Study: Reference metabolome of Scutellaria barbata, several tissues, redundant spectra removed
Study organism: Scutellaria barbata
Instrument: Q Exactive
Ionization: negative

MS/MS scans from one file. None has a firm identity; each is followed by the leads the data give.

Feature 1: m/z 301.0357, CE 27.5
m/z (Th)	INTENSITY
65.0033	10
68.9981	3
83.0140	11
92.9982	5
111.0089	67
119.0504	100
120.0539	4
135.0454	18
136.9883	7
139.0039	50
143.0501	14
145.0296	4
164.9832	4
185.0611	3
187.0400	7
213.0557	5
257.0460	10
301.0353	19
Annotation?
Assigned ions: 257.0460 C14H9O5-, 111.0089 C5H3O3-, 83.0140 C4H3O2-. Ion formula C15H9O7-; adduct and structure open.

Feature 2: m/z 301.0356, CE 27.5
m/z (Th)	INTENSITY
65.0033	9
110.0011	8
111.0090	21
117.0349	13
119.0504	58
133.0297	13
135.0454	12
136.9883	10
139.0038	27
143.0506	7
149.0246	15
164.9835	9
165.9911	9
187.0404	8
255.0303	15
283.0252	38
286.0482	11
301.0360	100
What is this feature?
Precursor loses H2O to 283.0252, CH2O2 to 255.0303. Fragments: 149.0246 C8H5O3-, 133.0297 C8H5O2-, 111.0090 C5H3O3-. Ion formula C15H9O7-; adduct and structure open. (p = 1.00)

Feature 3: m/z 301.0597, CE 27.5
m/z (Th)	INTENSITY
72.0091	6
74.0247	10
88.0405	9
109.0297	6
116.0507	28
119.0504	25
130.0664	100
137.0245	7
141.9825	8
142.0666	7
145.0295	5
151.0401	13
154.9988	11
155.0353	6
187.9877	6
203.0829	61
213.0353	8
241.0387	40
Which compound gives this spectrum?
Precursor loses C2H4O2 to 241.0387, H3PO4 to 203.0829. Candidate ion formulas, none certain: C11H14N2O6P- (score 0.72, explains 94%); C12H14ClN2O5- (score 0.10, explains 90%). Top candidate: [M-H]- of C11H15N2O6P. If C11H14N2O6P-: peaks explained: 241.0387 C9H10N2O4P-, 203.0829 C11H11N2O2-, 130.0664 C9H8N-.
